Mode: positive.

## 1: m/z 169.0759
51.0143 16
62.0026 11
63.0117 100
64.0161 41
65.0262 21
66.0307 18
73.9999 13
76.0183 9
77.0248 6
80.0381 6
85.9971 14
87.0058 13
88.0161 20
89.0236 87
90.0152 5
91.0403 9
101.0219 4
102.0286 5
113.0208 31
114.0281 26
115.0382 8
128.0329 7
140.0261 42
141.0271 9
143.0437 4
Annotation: Composition C11H9N2+; not identified further. A better scan would help confirm this. Much of the strong signal is not assigned to this ion. Observed at 1.4 min.

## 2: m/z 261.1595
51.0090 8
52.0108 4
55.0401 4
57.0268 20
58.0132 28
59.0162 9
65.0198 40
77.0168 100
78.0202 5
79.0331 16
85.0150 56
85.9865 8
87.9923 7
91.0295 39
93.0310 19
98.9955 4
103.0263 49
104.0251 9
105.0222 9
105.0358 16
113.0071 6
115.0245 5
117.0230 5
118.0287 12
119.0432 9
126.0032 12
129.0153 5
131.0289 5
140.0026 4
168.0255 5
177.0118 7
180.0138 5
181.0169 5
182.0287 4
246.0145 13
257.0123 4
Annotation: Best ion formula, uncertain: C15H21N2O2+. A better scan would help confirm this. Much of the strong signal is not assigned to this ion. Observed at 1.5 min.

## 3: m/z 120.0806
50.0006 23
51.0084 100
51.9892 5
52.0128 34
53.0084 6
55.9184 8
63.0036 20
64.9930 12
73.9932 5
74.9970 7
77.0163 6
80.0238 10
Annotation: Best ion formula, uncertain: C8H10N+. A better scan would help confirm this. Much of the strong signal is not assigned to this ion. Observed at 1.5 min.

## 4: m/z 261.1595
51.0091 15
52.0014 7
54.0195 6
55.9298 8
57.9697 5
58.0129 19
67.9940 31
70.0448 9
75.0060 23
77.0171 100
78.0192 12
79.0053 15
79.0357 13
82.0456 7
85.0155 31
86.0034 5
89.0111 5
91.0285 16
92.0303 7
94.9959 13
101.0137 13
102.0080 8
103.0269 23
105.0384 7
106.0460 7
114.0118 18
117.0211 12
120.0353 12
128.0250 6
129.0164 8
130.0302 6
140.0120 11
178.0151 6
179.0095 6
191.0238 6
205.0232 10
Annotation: Best ion formula, uncertain: C15H21N2O2+. A better scan would help confirm this. Much of the strong signal is not assigned to this ion. Observed at 1.5 min.

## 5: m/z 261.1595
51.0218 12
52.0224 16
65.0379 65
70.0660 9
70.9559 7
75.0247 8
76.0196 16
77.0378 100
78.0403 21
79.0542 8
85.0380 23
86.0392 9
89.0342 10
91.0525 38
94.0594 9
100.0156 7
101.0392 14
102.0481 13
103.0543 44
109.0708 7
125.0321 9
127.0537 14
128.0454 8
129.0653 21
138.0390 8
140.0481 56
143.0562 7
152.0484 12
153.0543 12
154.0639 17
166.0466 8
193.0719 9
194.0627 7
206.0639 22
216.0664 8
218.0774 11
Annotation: Likely formula C15H20N2O2 ([M+H]+, ion C15H21N2O2+). A better scan would help confirm this. Confidence 0.75. Observed at 1.5 min.
Peak assignments: m/z 140.0481 C10H6N+ loss of C5H15NO2; m/z 129.0653 C5H9N2O2+ loss of C10H12; m/z 127.0537 C10H7+ loss of C5H14N2O2; m/z 103.0543 C8H7+ loss of C7H14N2O2; m/z 101.0392 C8H5+ loss of C7H16N2O2; m/z 91.0525 C7H7+ loss of C8H14N2O2; m/z 89.0342 C2H5N2O2+ loss of C13H16; m/z 85.0380 C3H5N2O+ loss of C12H16O; m/z 79.0542 C6H7+ loss of C9H14N2O2; m/z 77.0378 C6H5+ loss of C9H16N2O2; m/z 70.0660 C4H8N+ loss of C11H13NO2; m/z 65.0379 C5H5+ loss of C10H16N2O2; m/z 51.0218 C4H3+

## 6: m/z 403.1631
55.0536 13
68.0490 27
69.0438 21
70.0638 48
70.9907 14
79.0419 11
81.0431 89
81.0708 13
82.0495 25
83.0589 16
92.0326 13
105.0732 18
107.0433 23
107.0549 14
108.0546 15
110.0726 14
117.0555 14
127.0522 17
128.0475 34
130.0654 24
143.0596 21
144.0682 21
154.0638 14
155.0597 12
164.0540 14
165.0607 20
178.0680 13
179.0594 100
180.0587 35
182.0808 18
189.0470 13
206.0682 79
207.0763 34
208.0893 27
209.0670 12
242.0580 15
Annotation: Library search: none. No confident formula. Small ions: 130.0654 C9H8N+, 81.0708 C6H9+, 70.0638 C4H8N+, 69.0438 C3H5N2+, 55.0536 C4H7+. Often a marker: 130.0654 (indole methylene), 70.0638 (proline immonium); isomers are possible. Observed at 1.5 min.

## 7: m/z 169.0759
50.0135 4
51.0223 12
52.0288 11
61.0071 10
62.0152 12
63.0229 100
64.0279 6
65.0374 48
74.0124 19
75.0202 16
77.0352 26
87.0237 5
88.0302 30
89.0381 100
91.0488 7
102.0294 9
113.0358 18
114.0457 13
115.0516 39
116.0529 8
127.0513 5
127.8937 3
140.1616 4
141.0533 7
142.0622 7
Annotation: Tentatively Norharman, c1ccc2c(c1)[nH]c1cnccc12 (C11H8N2, [M+H]+). Confidence 0.53. Observed at 1.6 min.
Chance of each structure for C11H8N2 [M+H]+: Norharman, c1ccc2c(c1)[nH]c1cnccc12: 0.53; C1=Cc2c[nH]c3cccc(c23)C=N1: 0.04; something else: 0.43
Peak assignments: m/z 89.0381 C7H5+ loss of C4H4N2; m/z 65.0374 C5H5+ loss of C6H4N2; m/z 63.0229 C5H3+ loss of C6H6N2; m/z 51.0223 C4H3+ loss of C7H6N2

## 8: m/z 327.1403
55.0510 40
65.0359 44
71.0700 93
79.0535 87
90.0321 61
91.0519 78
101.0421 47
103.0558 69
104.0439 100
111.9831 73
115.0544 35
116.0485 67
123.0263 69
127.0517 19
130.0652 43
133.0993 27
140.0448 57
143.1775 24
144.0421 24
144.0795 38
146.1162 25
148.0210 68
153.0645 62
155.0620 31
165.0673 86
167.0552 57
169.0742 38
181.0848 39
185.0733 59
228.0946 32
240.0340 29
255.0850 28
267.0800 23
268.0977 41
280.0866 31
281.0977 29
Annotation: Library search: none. No confident formula. Mass differences fit C2H6O to 281.0977, C6H10O4 to 181.0848. Small ions: 143.1775 C10H23+, 130.0652 C9H8N+, 115.0544 C9H7+. Often a marker: 130.0652 (indole methylene); isomers are possible. Observed at 1.6 min.

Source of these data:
Source: Antarctic bacteria
Instrument: Agilent QTOF
Sample metadata: medium: M2
Data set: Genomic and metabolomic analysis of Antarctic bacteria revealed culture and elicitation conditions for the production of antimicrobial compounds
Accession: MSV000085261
